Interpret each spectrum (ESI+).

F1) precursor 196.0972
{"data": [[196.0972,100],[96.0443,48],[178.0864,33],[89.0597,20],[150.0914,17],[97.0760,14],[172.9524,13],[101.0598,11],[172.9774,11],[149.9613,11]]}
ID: Ion formula probably C10H14NO3+. Confidence 0.88. Observed at 38 s.
Peak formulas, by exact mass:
89.0597 C4H9O2+
96.0443 C5H6NO+
101.0598 C5H9O2+
150.0914 C9H12NO+
178.0864 C10H12NO2+
196.0972 C10H14NO3+ (precursor)

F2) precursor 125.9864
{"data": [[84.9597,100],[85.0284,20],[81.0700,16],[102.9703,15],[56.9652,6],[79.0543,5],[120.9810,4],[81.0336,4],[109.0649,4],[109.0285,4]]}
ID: Probably not a sample metabolite as such: calcium adduct ion, CaC3H4NO2+. Confidence 0.65. Observed at 39 s.

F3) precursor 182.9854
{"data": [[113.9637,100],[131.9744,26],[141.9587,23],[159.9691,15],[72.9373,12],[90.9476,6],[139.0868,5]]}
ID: Likely inorganic or metal-containing ion. Confidence 0.80. Observed at 42 s.

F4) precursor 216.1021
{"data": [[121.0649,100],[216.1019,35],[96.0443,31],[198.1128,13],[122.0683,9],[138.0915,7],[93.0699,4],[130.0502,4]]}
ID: Ion formula probably C13H14NO2+. Confidence 0.62. Observed at 44 s.
Peak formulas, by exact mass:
96.0443 C5H6NO+
121.0649 C8H9O+
216.1019 C13H14NO2+ (precursor)

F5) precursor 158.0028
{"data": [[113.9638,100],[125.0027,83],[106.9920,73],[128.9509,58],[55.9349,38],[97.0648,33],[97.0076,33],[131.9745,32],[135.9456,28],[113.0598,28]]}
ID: Probably not a sample metabolite as such: iron adduct ion, FeC5H10O2+. Confidence 0.97. Observed at 45 s.

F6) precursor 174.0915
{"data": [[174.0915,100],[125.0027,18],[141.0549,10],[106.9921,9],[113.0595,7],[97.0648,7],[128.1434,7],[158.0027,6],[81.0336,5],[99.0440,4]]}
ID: Ion formula probably C11H12NO+. Observed at 46 s.

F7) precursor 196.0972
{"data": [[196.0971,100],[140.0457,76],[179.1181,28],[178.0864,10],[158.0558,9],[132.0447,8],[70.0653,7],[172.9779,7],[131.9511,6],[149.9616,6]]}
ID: C10H14NO3+; most likely C10H13NO3 as [M+H]+. No structure assigned. Observed at 49 s.

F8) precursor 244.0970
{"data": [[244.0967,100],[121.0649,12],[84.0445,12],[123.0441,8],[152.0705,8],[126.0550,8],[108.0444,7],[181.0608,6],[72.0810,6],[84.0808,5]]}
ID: Ion formula probably C14H14NO3+. A better scan would help confirm this. Confidence 0.87. Observed at 52 s.
Peak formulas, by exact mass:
84.0445 C4H6NO+
108.0444 C6H6NO+
121.0649 C8H9O+
123.0441 C7H7O2+
126.0550 C6H8NO2+
152.0705 C8H10NO2+
244.0967 C14H14NO3+ (precursor)

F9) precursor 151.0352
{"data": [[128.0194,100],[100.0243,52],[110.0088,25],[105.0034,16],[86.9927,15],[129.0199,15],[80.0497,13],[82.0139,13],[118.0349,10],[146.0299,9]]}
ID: Probably not a sample metabolite as such: magnesium adduct ion, MgC5H7N2O2+. Confidence 0.79. Observed at 54 s.

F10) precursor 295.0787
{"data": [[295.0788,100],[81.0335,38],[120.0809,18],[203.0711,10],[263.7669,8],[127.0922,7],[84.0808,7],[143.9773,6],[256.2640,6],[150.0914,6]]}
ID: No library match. No confident formula. Fragments with one fitting formula: 120.0809 C8H10N+, 84.0808 C5H10N+, 81.0335 C5H5O+. Observed at 54 s.

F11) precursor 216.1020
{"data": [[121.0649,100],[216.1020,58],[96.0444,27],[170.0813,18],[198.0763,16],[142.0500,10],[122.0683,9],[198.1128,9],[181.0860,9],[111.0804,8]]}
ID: C13H14NO2+; most likely C13H13NO2 as [M+H]+. No structure assigned. Confidence 0.82. Observed at 55 s.
Chance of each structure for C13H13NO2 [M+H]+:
CC12C=CC(=O)N1C(c1ccccc1)CO2: 10%
not listed: 90%
Peak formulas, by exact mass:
96.0444 C5H6NO+
111.0804 C7H11O+
121.0649 C8H9O+
216.1020 C13H14NO2+ (precursor)

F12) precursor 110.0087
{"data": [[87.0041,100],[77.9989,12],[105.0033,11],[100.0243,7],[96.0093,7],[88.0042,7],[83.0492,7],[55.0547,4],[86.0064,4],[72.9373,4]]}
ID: Probably not a sample metabolite as such: magnesium adduct ion, MgC3H4NO2+. Confidence 0.94. Observed at 56 s.

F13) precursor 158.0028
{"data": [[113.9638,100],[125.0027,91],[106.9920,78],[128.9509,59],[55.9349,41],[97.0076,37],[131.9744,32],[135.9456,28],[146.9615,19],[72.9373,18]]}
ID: Probably not a sample metabolite as such: iron adduct ion, FeC5H10O2+. Confidence 0.97. Observed at 57 s.

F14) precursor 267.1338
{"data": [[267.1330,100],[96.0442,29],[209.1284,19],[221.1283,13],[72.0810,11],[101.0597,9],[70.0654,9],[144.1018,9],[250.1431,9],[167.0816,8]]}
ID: C13H19N2O4+; most likely C13H18N2O4 as [M+H]+. No structure assigned. Class: Carboxylic acids and derivatives. Confidence 0.84. Observed at 60 s.
Chance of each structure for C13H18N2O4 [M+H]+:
3-methyl-2-(2-pyridin-3-yloxypropanoylamino)butanoic acid, CC(Oc1cccnc1)C(=O)NC(C(=O)O)C(C)C: 6%
CC(C)C(NC(=O)CCn1cccc1C=O)C(=O)O: 5%
not listed: 89%
Peak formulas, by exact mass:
70.0654 C4H8N+
72.0810 C4H10N+
96.0442 C5H6NO+
101.0597 C5H9O2+
144.1018 C7H14NO2+
167.0816 C8H11N2O2+
209.1284 C11H17N2O2+
221.1283 C12H17N2O2+
267.1330 C13H19N2O4+ (precursor)

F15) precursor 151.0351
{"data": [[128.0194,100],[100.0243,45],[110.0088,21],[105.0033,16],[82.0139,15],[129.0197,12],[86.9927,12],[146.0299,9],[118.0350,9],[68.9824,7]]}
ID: Probably not a sample metabolite as such: magnesium adduct ion, MgC5H7N2O2+. Confidence 0.79. Observed at 64 s.

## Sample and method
Sample origin: Homo sapiens
Acquired on: Q Exactive
Study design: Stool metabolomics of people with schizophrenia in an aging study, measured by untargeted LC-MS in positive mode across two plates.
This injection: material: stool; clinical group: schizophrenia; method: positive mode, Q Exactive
Dataset: Schizophrenia and aging study
Tags: Metabolomics, Stool, LC/MS
MassIVE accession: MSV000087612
